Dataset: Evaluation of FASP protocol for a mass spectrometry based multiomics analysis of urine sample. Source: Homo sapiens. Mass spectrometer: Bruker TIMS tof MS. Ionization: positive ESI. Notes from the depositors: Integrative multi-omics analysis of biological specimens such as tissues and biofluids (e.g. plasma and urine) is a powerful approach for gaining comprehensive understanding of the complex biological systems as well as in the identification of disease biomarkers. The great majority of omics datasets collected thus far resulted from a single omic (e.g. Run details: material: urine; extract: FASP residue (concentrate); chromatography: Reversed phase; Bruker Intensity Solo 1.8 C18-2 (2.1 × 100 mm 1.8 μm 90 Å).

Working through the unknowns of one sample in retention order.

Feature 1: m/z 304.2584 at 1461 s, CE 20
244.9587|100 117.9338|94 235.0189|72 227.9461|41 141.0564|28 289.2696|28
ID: Tentative composition C18H35NNaO+. Another ion of the same compound would help confirm this. Much of the strong signal is not assigned to this ion.

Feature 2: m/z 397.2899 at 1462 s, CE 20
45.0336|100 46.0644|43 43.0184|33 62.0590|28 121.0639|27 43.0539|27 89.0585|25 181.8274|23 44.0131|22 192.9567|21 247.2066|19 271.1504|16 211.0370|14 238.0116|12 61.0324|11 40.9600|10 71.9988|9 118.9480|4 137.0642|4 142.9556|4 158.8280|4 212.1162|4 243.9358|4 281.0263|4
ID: By mass alone: 121.0639 C8H9O+, 46.0644 C2H8N+, 45.0336 C2H5O+, 43.0539 C3H7+.

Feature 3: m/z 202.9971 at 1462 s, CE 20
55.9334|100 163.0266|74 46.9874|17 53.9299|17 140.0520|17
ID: Likely inorganic or metal-containing ion. A better scan would help confirm this.

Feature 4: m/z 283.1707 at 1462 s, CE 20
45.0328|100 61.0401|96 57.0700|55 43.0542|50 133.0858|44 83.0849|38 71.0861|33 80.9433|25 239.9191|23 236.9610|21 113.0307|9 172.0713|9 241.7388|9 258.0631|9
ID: By mass alone: 83.0849 C6H11+, 57.0700 C4H9+, 45.0328 C2H5O+, 43.0542 C3H7+. The spectrum may be mixed.

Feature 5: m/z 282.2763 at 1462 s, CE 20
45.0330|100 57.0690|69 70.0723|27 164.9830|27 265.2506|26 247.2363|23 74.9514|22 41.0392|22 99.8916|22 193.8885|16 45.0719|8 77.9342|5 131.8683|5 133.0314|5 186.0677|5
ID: Tentative composition C18H36NO+.
Assigned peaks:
- 265.2506 = C18H33O+ loss of NH3
- 57.0690 = C4H9+
- 45.0330 = C2H5O+
- 41.0392 = C3H5+

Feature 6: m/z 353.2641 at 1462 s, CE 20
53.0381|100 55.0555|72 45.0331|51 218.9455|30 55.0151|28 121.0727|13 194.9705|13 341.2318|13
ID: By mass alone: 53.0381 C4H5+, 45.0331 C2H5O+.

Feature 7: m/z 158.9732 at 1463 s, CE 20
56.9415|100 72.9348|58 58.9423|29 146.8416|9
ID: Likely inorganic or metal-containing ion. The spectrum may be mixed.

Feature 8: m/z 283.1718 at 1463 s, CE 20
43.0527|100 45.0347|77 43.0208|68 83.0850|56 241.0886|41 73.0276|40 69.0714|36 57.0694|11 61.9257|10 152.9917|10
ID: By mass alone: 83.0850 C6H11+, 73.0276 C3H5O2+, 57.0694 C4H9+.

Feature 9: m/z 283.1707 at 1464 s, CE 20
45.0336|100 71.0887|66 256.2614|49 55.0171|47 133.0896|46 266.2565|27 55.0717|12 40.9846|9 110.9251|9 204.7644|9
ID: By mass alone: 55.0171 C3H3O+, 45.0336 C2H5O+.

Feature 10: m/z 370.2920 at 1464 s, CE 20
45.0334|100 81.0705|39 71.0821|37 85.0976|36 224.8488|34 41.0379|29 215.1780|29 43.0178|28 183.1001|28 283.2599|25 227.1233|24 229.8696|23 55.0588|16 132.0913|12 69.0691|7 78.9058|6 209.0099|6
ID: Tentative composition C21H40NO4+. Much of the strong signal is not assigned to this ion.

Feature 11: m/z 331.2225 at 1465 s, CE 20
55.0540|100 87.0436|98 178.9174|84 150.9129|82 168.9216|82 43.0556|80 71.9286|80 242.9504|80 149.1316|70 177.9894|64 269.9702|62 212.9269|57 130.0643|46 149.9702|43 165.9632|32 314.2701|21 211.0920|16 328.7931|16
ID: By mass alone: 149.1316 C11H17+, 130.0643 C9H8N+, 87.0436 C4H7O2+, 55.0540 C4H7+. Commonly read as 130.0643 (indole methylene), though other structures fit.

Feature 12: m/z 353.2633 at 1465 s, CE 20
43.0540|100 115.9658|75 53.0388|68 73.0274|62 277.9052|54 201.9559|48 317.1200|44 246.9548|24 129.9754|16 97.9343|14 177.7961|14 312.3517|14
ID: By mass alone: 73.0274 C3H5O2+, 43.0540 C3H7+.

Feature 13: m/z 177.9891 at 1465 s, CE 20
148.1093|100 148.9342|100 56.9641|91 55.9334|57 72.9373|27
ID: Likely inorganic or metal-containing ion.

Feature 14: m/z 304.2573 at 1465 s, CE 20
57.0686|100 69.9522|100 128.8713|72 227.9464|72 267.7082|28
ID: Tentative composition C18H35NNaO+. Another ion of the same compound would help confirm this. Much of the strong signal is not assigned to this ion.

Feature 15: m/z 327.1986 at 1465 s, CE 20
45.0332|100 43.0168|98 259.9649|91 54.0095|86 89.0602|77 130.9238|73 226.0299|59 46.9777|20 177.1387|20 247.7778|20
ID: Tentatively heptaethylene glycol, OCCOCCOCCOCCOCCOCCOCCO (C14H30O8, [M+H]+). The spectrum may be mixed.

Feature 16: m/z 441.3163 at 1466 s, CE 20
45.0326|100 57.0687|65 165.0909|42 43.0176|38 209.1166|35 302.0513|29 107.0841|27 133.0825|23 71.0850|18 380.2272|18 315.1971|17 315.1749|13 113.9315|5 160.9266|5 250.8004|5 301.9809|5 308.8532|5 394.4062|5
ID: By mass alone: 71.0850 C5H11+, 43.0176 C2H3O+.

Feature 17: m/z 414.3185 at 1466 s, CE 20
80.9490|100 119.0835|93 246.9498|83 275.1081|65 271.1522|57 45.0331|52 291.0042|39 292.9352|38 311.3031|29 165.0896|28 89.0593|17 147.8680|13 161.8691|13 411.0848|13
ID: By mass alone: 89.0593 C4H9O2+, 45.0331 C2H5O+. Commonly read as 89.0593 (polyethylene glycol unit), though other structures fit.

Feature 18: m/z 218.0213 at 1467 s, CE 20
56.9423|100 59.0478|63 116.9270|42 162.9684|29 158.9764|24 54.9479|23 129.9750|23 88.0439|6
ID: Likely inorganic or metal-containing ion.

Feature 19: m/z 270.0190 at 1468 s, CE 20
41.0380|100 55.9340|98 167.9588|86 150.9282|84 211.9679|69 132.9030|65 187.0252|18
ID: Likely inorganic or metal-containing ion.
